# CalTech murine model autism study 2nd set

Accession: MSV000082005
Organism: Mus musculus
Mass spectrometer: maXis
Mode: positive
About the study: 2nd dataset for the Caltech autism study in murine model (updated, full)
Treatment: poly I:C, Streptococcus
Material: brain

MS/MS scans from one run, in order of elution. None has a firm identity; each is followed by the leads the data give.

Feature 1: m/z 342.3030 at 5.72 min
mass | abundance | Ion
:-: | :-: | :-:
81.072 | 0.02 | 
85.102 | 0.02 | 
86.061 | 0.81 | C4H8NO+
86.118 | 0.03 | 
87.045 | 0.12 | C4H7O2+
87.065 | 0.02 | 
97.104 | 0.02 | 
104.071 | 0.15 | C4H10NO2+
117.963 | 0.02 | 
130.961 | 0.02 | 
131.023 | 0.03 | 
143.090 | 0.02 | 
161.140 | 0.03 | 
187.121 | 0.03 | 
188.101 | 0.03 | 
189.128 | 0.03 | 
191.053 | 0.02 | 
207.017 | 0.03 | 
228.049 | 0.02 | 
239.238 | 0.03 | 
247.055 | 0.02 | 
248.822 | 0.02 | 
258.032 | 0.02 | 
277.088 | 0.02 | 
279.964 | 0.03 | 
287.108 | 0.02 | 
292.015 | 0.03 | 
295.947 | 0.03 | 
298.971 | 0.04 | 
299.197 | 0.02 | 
320.999 | 0.03 | 
324.345 | 0.02 | 
326.679 | 0.02 | 
328.961 | 0.03 | 
333.209 | 0.03 | 
342.302 | 1.00 | C20H40NO3+ precursor
Assignment: [M+H]+ of C20H39NO3; a weak lead is GABA-C16:0, CCCCCCCCCCCCCCCC(=O)NCCCC(=O)O or something close to it. Confidence 0.51.
Chance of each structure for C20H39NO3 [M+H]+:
  GABA-C16:0, CCCCCCCCCCCCCCCC(=O)NCCCC(=O)O 0.51
  not listed 0.49

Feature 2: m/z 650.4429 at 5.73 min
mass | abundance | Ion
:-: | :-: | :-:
123.053 | 0.03 | 
125.004 | 0.10 | 
129.103 | 0.04 | 
136.063 | 0.04 | 
153.100 | 0.03 | 
184.042 | 0.07 | C11H6NO2+
184.075 | 1.00 | C5H15NO4P+
185.075 | 0.06 | 
232.076 | 0.03 | 
248.925 | 0.03 | 
250.937 | 0.03 | 
282.282 | 0.03 | 
287.234 | 0.03 | 
292.984 | 0.04 | 
313.287 | 0.03 | 
320.951 | 0.04 | 
343.229 | 0.03 | 
343.311 | 0.05 | 
347.095 | 0.04 | 
357.233 | 0.06 | 
361.229 | 0.05 | 
370.357 | 0.03 | 
386.204 | 0.03 | 
441.185 | 0.03 | 
452.039 | 0.07 | 
459.722 | 0.04 | 
475.741 | 0.04 | 
477.234 | 0.03 | 
499.125 | 0.04 | 
514.967 | 0.03 | 
532.224 | 0.03 | 
539.085 | 0.03 | 
564.025 | 0.04 | 
581.653 | 0.05 | 
619.026 | 0.04 | 
650.441 | 0.42 | C33H65NO9P+ precursor
Assignment: Probably PC 25:1;O, C33H64NO9P, as [M+H]+. Confidence 0.74.

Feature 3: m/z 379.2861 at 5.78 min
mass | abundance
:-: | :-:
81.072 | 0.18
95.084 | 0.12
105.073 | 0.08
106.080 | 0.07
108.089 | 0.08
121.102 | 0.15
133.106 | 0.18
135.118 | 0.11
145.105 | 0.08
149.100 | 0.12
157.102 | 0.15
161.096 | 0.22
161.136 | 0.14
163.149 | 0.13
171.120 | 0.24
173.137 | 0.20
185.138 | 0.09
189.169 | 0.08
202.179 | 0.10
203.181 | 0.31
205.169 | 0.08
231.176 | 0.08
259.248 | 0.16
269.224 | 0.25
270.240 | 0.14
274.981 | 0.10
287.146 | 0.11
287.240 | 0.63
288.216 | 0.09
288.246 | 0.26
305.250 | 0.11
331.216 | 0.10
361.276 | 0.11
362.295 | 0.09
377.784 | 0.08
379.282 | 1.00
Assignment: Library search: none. No formula scored well. Precursor loses H2O to 361.276. By mass alone: 163.149 C12H19+, 157.102 C12H13+, 135.118 C10H15+, 121.102 C9H13+.

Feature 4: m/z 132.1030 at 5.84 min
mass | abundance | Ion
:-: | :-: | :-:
86.097 | 1.00 | C5H12N+ loss of CH2O2
92.018 | 0.11 | 
93.020 | 0.15 | 
120.028 | 0.50 | 
121.036 | 0.17 | 
122.971 | 0.09 | 
132.101 | 0.42 | C6H14NO2+ precursor
Assignment: Ion C6H14NO2+, likely [M+H]+ of C6H13NO2; structure open. This scan alone may not settle the call. Confidence 0.86.
Chance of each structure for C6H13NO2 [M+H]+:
  Isoleucine, CCC(C)C(N)C(=O)O 0.12
  Leucine, CC(C)CC(N)C(=O)O 0.04
  not listed 0.84

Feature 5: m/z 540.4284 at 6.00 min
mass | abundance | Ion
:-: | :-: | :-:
107.887 | 0.02 | 
123.082 | 0.02 | C8H11O+
137.134 | 0.02 | C10H17+
142.925 | 0.02 | 
154.068 | 0.02 | 
156.994 | 0.02 | 
169.089 | 0.05 | C12H11N+•
197.083 | 0.05 | C10H13O4+
213.109 | 0.02 | 
226.271 | 0.02 | 
226.920 | 0.02 | 
232.878 | 0.02 | 
270.280 | 0.26 | C17H36NO+
271.285 | 0.04 | 
297.175 | 0.05 | 
326.146 | 0.02 | 
331.224 | 0.03 | 
332.915 | 0.02 | 
357.233 | 0.02 | 
361.091 | 0.03 | 
383.428 | 0.02 | C26H55O+
394.125 | 0.02 | 
397.335 | 0.02 | C24H45O4+
411.017 | 0.03 | 
421.774 | 0.02 | 
423.263 | 0.02 | 
427.812 | 0.02 | 
446.290 | 0.02 | 
454.905 | 0.02 | 
478.326 | 0.04 | 
496.259 | 0.02 | 
498.994 | 0.02 | 
500.494 | 0.03 | 
507.492 | 0.02 | 
508.887 | 0.02 | 
540.428 | 1.00 | C31H58NO6+ precursor
Assignment: Tentative composition C31H58NO6+. Confidence 0.59.

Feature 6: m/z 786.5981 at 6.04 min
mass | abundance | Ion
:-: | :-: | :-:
86.096 | 0.04 | 
123.116 | 0.03 | 
135.865 | 0.03 | 
184.075 | 1.00 | C5H15NO4P+
185.076 | 0.03 | 
204.087 | 0.03 | 
397.160 | 0.03 | 
411.879 | 0.02 | 
427.204 | 0.02 | 
435.037 | 0.02 | 
490.295 | 0.03 | 
577.523 | 0.04 | 
599.503 | 0.04 | 
600.507 | 0.04 | 
603.936 | 0.02 | 
605.552 | 0.11 | C39H73O4+
636.026 | 0.03 | 
649.520 | 0.05 | 
650.525 | 0.02 | 
651.545 | 0.02 | 
652.870 | 0.02 | 
685.121 | 0.03 | 
723.490 | 0.04 | 
726.425 | 0.02 | 
739.595 | 0.02 | 
747.505 | 0.02 | 
782.569 | 0.17 | 
783.571 | 0.14 | 
784.571 | 0.05 | 
786.599 | 0.31 | C44H85NO8P+ precursor
Assignment: Tentative composition C44H85NO8P+. This scan alone may not settle the call. Confidence 0.76.

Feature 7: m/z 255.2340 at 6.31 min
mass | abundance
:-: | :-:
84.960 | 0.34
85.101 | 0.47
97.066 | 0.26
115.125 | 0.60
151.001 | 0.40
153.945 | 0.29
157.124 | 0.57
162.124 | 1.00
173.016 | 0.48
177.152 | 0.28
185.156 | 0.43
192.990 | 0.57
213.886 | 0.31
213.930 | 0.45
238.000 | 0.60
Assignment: Composition C16H31O2+; not identified further. This scan alone may not settle the call.

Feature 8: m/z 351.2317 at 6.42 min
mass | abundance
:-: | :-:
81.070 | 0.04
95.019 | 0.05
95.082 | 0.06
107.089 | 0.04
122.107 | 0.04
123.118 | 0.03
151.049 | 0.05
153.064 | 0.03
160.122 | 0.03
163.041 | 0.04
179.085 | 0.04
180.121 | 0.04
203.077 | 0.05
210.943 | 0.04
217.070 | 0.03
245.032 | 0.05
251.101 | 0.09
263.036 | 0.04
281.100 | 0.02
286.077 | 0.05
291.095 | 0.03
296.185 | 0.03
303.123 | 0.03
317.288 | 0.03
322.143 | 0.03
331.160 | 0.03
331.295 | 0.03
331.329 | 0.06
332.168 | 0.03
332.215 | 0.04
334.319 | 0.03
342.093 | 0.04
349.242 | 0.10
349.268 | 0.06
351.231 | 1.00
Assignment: Composition C22H32NaO2+; not identified further. This ion alone may not settle the call.

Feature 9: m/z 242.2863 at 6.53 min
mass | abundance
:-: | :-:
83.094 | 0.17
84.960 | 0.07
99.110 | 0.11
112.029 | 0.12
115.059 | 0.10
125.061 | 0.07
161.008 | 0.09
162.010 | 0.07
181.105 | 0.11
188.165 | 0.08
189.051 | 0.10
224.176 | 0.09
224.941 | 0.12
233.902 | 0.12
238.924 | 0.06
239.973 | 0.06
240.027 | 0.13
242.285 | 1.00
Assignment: Tentative composition C16H36N+. This scan alone may not settle the call.

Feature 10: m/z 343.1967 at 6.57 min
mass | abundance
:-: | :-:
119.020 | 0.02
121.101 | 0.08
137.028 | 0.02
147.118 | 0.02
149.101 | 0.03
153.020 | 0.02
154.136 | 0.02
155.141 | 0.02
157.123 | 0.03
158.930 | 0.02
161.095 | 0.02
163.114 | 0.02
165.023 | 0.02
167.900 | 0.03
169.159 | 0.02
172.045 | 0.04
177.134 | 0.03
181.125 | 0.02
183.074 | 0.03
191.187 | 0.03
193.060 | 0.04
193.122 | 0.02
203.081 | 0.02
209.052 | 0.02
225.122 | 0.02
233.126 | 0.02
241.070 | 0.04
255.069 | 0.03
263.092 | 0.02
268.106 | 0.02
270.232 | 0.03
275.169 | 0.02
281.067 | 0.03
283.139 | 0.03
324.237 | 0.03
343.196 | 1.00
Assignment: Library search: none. No formula scored well. By mass alone: 163.114 C11H15O+, 147.118 C11H15+.

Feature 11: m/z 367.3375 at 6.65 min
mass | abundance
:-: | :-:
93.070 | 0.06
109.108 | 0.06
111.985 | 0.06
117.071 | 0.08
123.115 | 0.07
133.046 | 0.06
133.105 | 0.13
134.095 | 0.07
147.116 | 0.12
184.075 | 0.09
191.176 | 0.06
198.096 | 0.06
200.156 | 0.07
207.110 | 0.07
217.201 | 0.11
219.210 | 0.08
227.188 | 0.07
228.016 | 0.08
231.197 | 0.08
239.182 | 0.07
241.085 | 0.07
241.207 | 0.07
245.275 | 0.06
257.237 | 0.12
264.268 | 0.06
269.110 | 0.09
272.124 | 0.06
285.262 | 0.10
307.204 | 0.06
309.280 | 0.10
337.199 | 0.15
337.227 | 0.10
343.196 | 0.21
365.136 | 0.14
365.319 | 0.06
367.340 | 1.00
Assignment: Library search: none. No formula scored well. By mass alone: 117.071 C9H9+, 93.070 C7H9+.

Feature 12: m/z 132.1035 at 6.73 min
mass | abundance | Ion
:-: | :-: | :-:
86.097 | 1.00 | C5H12N+ loss of CH2O2
97.013 | 0.15 | 
111.024 | 0.12 | 
112.022 | 0.24 | 
115.966 | 0.07 | 
120.973 | 0.11 | 
122.018 | 0.11 | 
132.104 | 0.29 | C6H14NO2+ precursor
Assignment: Ion C6H14NO2+, likely [M+H]+ of C6H13NO2; structure open. This scan alone may not settle the call. Confidence 0.76.
Chance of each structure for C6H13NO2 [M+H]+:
  Leucine, CC(C)CC(N)C(=O)O 0.31
  Isoleucine, CCC(C)C(N)C(=O)O 0.08
  not listed 0.61

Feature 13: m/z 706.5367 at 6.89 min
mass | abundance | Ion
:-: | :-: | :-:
125.001 | 0.06 | C2H6O4P+
184.076 | 1.00 | 
185.077 | 0.05 | 
237.112 | 0.02 | 
339.236 | 0.02 | 
576.676 | 0.03 | 
706.539 | 0.41 | C38H77NO8P+ precursor
Assignment: Probably PC 30:0, C38H76NO8P, as [M+H]+. Confidence 0.74.

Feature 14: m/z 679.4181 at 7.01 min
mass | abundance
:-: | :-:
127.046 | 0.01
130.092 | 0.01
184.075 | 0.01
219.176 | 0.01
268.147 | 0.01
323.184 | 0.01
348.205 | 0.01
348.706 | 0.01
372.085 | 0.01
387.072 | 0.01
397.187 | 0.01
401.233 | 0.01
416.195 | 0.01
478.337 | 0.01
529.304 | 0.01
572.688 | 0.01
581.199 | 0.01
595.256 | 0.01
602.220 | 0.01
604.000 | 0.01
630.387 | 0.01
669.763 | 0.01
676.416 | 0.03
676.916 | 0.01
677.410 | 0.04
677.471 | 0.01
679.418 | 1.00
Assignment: Tentative composition C39H60NaO8+. This ion alone may not settle the call.

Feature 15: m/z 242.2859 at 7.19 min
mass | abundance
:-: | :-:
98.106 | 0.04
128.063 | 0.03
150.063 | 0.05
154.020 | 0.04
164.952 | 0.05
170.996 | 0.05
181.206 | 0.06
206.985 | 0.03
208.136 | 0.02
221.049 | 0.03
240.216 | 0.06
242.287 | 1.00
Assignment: Tentative composition C16H36N+.
